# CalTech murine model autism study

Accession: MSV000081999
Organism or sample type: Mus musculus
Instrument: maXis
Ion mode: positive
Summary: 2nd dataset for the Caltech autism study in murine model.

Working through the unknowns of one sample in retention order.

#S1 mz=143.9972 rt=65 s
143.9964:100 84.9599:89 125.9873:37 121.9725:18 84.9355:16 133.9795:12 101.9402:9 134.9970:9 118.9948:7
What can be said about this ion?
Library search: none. Candidate ion formulas, none certain: C3H8Cl2NO+, score 0.10. Precursor loses H2O to 125.9873.

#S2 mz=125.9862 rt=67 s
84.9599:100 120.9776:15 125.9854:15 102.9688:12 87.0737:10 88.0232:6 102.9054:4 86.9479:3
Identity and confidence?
Probably not a sample metabolite as such: calcium adduct ion, CaC3H4NO2+.

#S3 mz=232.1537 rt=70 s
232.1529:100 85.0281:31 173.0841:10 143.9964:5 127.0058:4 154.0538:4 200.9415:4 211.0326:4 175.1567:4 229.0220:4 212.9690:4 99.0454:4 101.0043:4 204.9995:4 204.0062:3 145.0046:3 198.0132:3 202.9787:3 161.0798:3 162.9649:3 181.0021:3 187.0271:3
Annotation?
Ion formula C11H22NO4+; adduct and structure open.

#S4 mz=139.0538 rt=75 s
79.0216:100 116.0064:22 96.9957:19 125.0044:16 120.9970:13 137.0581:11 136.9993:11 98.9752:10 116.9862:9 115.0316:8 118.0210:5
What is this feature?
Ion formula C3H11N2O2S+; adduct and structure open. This scan alone may not settle the call.

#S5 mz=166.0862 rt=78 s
120.0804:100[C8H10N+ (CH2O2 lost)] 166.0872:78[C9H12NO2+ (precursor)] 84.9588:13 121.0844:10 162.0074:8 149.0598:5[C9H9O2+ (NH3 lost)] 148.9762:4 125.9867:4 77.0200:4
Which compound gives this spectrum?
C9H12NO2+; most likely C9H11NO2 as [M+H]+. No structure assigned. This scan alone may not settle the call.
Ranked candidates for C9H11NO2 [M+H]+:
  Phenylalanine, NC(Cc1ccccc1)C(=O)O (17%)
  other (83%)

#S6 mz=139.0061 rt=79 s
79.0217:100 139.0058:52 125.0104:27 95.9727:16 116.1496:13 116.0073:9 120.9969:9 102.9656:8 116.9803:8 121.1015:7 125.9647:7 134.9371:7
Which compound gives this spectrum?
C3H7O4S+; most likely C3H6O4S as [M+H]+. No structure assigned. This scan alone may not settle the call.

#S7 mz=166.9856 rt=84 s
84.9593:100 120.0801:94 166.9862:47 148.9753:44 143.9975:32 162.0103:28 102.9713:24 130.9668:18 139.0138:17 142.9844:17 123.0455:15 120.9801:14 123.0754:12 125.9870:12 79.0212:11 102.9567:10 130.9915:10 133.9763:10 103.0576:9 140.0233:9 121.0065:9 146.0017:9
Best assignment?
Likely inorganic or metal-containing ion.

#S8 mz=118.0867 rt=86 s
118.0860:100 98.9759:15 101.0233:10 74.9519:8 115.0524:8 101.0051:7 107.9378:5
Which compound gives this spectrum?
Best ion formula, uncertain: C5H12NO2+.

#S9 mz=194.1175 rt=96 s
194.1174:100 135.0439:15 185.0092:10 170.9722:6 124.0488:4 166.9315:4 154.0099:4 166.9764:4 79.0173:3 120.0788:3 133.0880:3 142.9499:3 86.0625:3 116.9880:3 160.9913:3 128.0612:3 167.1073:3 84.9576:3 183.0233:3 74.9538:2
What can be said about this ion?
C11H16NO2+; most likely C11H15NO2 as [M+H]+. No structure assigned.

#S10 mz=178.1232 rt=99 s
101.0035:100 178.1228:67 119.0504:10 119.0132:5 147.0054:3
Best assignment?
Best ion formula, uncertain: C11H16NO+. This scan alone may not settle the call. Some main peaks are unassigned, so the spectrum may be mixed.

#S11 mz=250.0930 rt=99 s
136.0614:100[C5H6N5+] 250.0920:80[C10H12N5O3+ (precursor)] 180.9849:13 209.9654:12 79.0223:8 136.0394:7[C7H6NO2+] 106.0593:7 147.1167:7 90.9760:7 131.0280:6 199.0035:6 146.0929:6 130.0061:5 232.0860:5 157.0656:5 162.9678:5 166.9401:5 137.0602:5 138.0563:4 198.9847:4 127.0528:4 173.9880:4
What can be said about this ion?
Ion formula C10H12N5O3+; adduct and structure open. This scan alone may not settle the call.
Ranked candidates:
  Adenosine, Nc1ncnc2c1ncn2C1OC(CO)C(O)C1O as [M+H-H2O]+ (24%)
  3-(6-aminopurin-9-yl)-2-oxabicyclo[3.1.0]hexane-4,6-diol, Nc1ncnc2c1ncn2C1OC2C(O)C2C1O as [M+H]+ (3%)
  other (73%)

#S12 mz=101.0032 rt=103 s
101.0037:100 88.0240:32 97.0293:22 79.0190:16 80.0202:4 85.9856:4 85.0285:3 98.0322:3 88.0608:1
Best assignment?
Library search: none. No formula scored well.

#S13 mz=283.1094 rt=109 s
188.0708:100[C11H10NO2+ (C5H5NO lost)] 205.0974:83 146.0591:31[C9H8NO+] 189.0750:11 206.0985:9 145.0631:8 170.0581:6 117.0527:5 118.0685:5 144.0805:4[C10H10N+] 133.0825:4 240.9790:4 84.0794:3 152.0558:3 207.1091:3 205.2421:3
What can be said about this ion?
C16H15N2O3+; most likely C16H14N2O3 as [M+H]+. No structure assigned. This scan alone may not settle the call.

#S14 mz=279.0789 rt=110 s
148.0764:100[C9H10NO+] 279.0799:79[C13H15N2O3S+ (precursor)] 132.0115:52[C4H6NO2S+] 190.0315:51[C10H8NOS+ (C3H7NO2 lost)] 146.0293:26 174.0763:16 149.0256:13 86.0073:12 134.0578:12 121.0584:8 193.0727:8 241.1672:7 260.1290:7 267.8031:7 86.0999:7 160.0716:6 207.0542:6[C13H7N2O+ (H8O2S lost)] 275.9918:6 106.0506:6[C3H8NO3+] 121.8792:6 189.9977:6 192.0502:6
What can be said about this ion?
Tentatively O=C(O)C1CSC(Cc2c[nH]c3ccc(O)cc23)N1 (C13H14N2O3S, [M+H]+). This scan alone may not settle the call.
Ranked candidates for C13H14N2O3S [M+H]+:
  O=C(O)C1CSC(Cc2c[nH]c3ccc(O)cc23)N1 (65%)
  other (35%)

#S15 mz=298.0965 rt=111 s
136.0617:100[C5H6N5+] 298.0972:64[C11H16N5O3S+ (precursor)] 137.0647:10 163.0430:4[C6H11O3S+]
Which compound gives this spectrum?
Tentatively 5'-methylthioadenosine, CSCC1OC(n2cnc3c(N)ncnc32)C(O)C1O (C11H15N5O3S, [M+H]+).
Ranked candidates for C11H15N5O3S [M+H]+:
  5'-methylthioadenosine, CSCC1OC(n2cnc3c(N)ncnc32)C(O)C1O (55%)
  other (45%)

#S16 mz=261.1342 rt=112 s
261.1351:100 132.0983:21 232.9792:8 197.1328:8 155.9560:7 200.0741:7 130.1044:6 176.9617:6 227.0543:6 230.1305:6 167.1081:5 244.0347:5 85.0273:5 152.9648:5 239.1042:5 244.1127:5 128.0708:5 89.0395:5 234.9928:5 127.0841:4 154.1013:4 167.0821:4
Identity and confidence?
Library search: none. No formula scored well. By mass alone: 128.0708 C6H10NO2+.

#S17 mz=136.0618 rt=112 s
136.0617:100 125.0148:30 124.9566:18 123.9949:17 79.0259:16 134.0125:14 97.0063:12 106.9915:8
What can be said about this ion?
Best ion formula, uncertain: C5H6N5+.

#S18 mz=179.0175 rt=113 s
101.0034:100[C2H6NaOS+ (C2H6OS lost)] 160.0763:45 161.0767:5 94.9489:4 141.0259:4 84.9588:3 148.0083:3
Annotation?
Best ion formula, uncertain: C4H12NaO2S2+. This scan alone may not settle the call.

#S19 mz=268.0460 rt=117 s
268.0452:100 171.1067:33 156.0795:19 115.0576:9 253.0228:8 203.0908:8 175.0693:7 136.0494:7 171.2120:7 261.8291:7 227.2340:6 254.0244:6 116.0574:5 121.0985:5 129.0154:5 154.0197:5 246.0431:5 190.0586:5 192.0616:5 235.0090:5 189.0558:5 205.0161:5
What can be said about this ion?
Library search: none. No formula scored well.

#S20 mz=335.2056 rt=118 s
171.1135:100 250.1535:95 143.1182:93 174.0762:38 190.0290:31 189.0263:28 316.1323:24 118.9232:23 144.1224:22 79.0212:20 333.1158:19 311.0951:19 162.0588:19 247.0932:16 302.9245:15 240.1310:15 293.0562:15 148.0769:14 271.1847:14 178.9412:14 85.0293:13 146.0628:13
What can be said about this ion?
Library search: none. No formula scored well. By mass alone: 143.1182 C7H15N2O+, 85.0293 C4H5O2+.

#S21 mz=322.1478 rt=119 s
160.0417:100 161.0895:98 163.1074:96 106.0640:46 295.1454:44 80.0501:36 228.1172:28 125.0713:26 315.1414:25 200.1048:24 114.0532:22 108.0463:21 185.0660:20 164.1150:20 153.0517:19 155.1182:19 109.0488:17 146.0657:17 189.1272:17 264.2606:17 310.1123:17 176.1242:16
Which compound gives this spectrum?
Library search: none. No formula scored well. By mass alone: 155.1182 C8H15N2O+, 125.0713 C6H9N2O+, 109.0488 C3H9O4+, 80.0501 C5H6N+.

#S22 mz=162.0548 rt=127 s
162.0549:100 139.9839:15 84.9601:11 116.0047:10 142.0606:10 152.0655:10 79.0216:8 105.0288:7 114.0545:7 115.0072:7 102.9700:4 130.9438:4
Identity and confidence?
Best ion formula, uncertain: C9H8NO2+. This scan alone may not settle the call.
